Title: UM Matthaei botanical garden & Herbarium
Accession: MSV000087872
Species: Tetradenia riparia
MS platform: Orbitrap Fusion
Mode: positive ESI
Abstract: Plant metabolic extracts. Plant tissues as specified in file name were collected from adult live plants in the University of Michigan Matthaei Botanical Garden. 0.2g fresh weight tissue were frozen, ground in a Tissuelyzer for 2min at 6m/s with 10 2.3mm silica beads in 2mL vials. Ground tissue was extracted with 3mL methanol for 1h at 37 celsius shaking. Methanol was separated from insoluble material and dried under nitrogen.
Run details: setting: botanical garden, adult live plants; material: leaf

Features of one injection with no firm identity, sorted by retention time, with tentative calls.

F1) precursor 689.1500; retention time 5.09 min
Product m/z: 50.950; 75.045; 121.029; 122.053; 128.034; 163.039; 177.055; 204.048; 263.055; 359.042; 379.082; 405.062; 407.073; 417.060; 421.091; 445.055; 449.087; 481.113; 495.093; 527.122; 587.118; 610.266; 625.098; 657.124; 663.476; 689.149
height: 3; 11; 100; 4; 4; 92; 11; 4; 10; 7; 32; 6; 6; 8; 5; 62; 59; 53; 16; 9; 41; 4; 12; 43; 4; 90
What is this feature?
Losses from the precursor: CH4O to 657.124. Ranked ion formulas (unconfirmed): C35H29O15+ 0.63. If right, neutral C35H28O15, [M+H]+. If C35H29O15+: fragments: 657.124 C34H25O14+, 625.098 C33H21O13+, 587.118 C31H23O12+, 495.093 C25H19O11+, 481.113 C25H21O10+, 449.087 C24H17O9+, 445.055 C24H13O9+, 421.091 C23H17O8+, 417.060 C23H13O8+, 405.062 C22H13O8+, 379.082 C21H15O7+, 359.042 C17H11O9+, 263.055 C13H11O6+, 177.055 C10H9O3+, 163.039 C9H7O3+, 121.029 C7H5O2+, 75.045 C3H7O2+. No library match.

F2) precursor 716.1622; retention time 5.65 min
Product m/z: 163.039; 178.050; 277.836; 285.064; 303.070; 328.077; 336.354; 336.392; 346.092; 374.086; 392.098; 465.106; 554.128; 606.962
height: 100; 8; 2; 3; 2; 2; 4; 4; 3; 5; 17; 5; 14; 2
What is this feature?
Ranked ion formulas (unconfirmed): C36H30NO15+ 0.16. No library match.

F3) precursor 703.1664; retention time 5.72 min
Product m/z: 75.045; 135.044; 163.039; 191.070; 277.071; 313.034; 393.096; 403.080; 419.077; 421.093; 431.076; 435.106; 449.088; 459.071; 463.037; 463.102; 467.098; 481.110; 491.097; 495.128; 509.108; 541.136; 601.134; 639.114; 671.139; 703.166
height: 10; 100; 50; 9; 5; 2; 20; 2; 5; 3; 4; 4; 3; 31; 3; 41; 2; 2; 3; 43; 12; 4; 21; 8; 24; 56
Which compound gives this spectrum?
Losses from the precursor: CH4O to 671.139. Ranked ion formulas (unconfirmed): C36H31O15+ 0.54. If right, neutral C36H30O15, [M+H]+. If C36H31O15+: fragment formulas: 671.139 C35H27O14+, 639.114 C34H23O13+, 601.134 C32H25O12+, 509.108 C26H21O11+, 495.128 C26H23O10+, 463.102 C25H19O9+, 459.071 C25H15O9+, 435.106 C24H19O8+, 431.076 C24H15O8+, 419.077 C23H15O8+, 393.096 C22H17O7+, 277.071 C14H13O6+, 191.070 C11H11O3+, 163.039 C9H7O3+, 135.044 C8H7O2+, 75.045 C3H7O2+. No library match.

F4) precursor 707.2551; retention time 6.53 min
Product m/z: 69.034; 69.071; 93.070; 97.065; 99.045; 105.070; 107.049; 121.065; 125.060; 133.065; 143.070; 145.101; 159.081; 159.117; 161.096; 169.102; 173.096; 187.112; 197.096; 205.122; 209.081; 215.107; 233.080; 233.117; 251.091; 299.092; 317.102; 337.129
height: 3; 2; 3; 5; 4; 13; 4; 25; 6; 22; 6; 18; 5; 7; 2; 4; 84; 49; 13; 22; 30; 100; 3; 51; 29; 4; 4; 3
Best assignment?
Ranked ion formulas (unconfirmed): C34H43O16+ 0.88. If right, neutral C34H42O16, [M+H]+. If C34H43O16+: fragments: 251.091 C13H15O5+, 233.117 C14H17O3+, 215.107 C14H15O2+, 209.081 C11H13O4+, 205.122 C13H17O2+, 197.096 C14H13O+, 187.112 C13H15O+, 173.096 C12H13O+, 159.117 C12H15+, 159.081 C11H11O+, 145.101 C11H13+, 143.070 C7H11O3+, 133.065 C9H9O+, 125.060 C7H9O2+, 121.065 C8H9O+, 107.049 C7H7O+, 105.070 C8H9+, 97.065 C6H9O+. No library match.
